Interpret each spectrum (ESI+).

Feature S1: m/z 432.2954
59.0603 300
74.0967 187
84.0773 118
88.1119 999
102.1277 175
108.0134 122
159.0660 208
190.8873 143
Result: Tentative composition C22H42NO7+. A better scan would help confirm this. The spectrum may be mixed. RT 15.5 min. Collision energy 30.
Fragment ions: 102.1277 C6H16N+ | 88.1119 C5H14N+ | 74.0967 C4H12N+

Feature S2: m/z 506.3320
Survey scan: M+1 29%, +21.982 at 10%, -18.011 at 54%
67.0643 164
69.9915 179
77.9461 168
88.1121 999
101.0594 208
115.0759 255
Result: Fragments with one fitting formula: 101.0594 C5H9O2+, 88.1121 C5H14N+. Tentative formulas, best first: C25H48NO9+ (46% of fragment height). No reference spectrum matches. RT 15.5 min. Collision energy 30.

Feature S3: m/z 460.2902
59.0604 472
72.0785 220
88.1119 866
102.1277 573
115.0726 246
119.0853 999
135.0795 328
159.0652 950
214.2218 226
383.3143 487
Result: Tentative composition C23H42NO8+. This spectrum alone may not be enough to confirm it. The spectrum may be mixed. RT 15.5 min. Collision energy 30.
Fragment ions: 159.0652 C7H11O4+ | 135.0795 C9H11O+ | 119.0853 C9H11+

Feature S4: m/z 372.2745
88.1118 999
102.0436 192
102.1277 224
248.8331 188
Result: Tentative composition C20H38NO5+. The spectrum may be mixed. RT 15.5 min. Collision energy 30.
Fragment ions: 102.1277 C6H16N+ | 88.1118 C5H14N+
Possible structures for C20H34O5 [M+NH4]+ (probability): PGD1, CCCCCC(O)C=CC1C(=O)CC(O)C1CCCCCCC(=O)O: 0.26 | not listed: 0.74

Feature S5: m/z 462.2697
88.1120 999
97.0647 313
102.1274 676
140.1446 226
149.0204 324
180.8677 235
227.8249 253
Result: Fragments with one fitting formula: 102.1274 C6H16N+, 97.0647 C6H9O+, 88.1120 C5H14N+. No confident formula. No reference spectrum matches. The spectrum may be mixed. RT 15.5 min. Collision energy 30.

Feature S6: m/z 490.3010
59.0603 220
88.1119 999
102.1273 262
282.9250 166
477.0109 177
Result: Fragments with one fitting formula: 102.1273 C6H16N+, 88.1119 C5H14N+, 59.0603 C2H7N2+. No confident formula. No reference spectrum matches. The spectrum may be mixed. RT 15.5 min. Collision energy 30.

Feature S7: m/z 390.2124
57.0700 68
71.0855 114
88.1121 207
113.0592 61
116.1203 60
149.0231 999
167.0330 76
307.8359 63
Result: Fragments with one fitting formula: 113.0592 C6H9O2+, 88.1121 C5H14N+, 71.0855 C5H11+, 57.0700 C4H9+. No confident formula. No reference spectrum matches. The spectrum may be mixed. RT 15.5 min. Collision energy 30.

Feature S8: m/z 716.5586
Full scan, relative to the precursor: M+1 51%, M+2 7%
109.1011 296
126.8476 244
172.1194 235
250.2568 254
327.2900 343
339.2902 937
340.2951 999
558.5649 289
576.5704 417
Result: Composition C40H79NO7P+; not identified further. RT 15.5 min. Collision energy 30.

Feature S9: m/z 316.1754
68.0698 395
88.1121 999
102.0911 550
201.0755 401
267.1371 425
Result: Tentative composition C15H26NO6+. A better scan would help confirm this. The spectrum may be mixed. RT 15.5 min. Collision energy 30.
Fragment ions: 201.0755 C9H13O5+ | 102.0911 C5H12NO+ | 88.1121 C5H14N+

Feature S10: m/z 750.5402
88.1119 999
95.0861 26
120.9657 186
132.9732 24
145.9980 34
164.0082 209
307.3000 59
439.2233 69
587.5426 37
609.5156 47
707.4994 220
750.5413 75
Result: Probably PE O-36:3, C41H78NO7P, as [M+Na]+. The spectrum may be mixed. RT 15.5 min. Collision energy 30.
Fragment ions: 750.5413 precursor | 707.4994 C39H73NaO7P+ (loss of C2H5N) | 307.3000 C21H39O+ | 164.0082 C2H8NNaO4P+ | 88.1119 C5H14N+

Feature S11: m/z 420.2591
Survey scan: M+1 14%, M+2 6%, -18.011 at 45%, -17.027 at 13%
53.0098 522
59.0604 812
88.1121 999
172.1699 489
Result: Tentative composition C20H38NO8+. This ion alone may not settle the call. RT 15.5 min. Collision energy 30.
Fragment ions: 172.1699 C10H22NO+ | 88.1121 C5H14N+

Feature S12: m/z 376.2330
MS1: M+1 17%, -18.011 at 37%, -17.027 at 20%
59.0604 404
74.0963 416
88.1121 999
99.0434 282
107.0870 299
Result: Tentative composition C18H34NO7+. A better scan would help confirm this. RT 15.5 min. Collision energy 30.
Fragment ions: 99.0434 C5H7O2+ | 88.1121 C5H14N+ | 74.0963 C4H12N+

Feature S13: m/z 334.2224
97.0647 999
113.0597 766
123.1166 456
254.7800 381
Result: Tentative composition C16H32NO6+. The spectrum may be mixed. RT 15.5 min. Collision energy 30.
Fragment ions: 123.1166 C9H15+ | 113.0597 C6H9O2+ | 97.0647 C6H9O+

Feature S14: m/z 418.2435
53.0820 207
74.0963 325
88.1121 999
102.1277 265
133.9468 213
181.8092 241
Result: Fragments with one fitting formula: 102.1277 C6H16N+, 88.1121 C5H14N+, 74.0963 C4H12N+. Tentative formulas, best first: C20H36NO8+ (60% of fragment height). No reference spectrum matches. The spectrum may be mixed. RT 15.5 min. Collision energy 30.

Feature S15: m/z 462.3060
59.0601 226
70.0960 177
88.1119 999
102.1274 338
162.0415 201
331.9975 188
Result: Fragments with one fitting formula: 102.1274 C6H16N+, 88.1119 C5H14N+, 59.0601 C2H7N2+. No confident formula. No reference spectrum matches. The spectrum may be mixed. RT 15.5 min. Collision energy 30.

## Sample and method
Source: Caenorhabditis elegans
Instrument: Thermo Orbitrap ID-X Tribrid
This injection: material: whole worms (day 1 adults); method: positive mode lipidomics, C18; time: day 1 adult; genotype: osm-8(dr170) mutant; medium: NGM plates with OP50, 51 mM NaCl; sample source: C.Elegans tissue
Title: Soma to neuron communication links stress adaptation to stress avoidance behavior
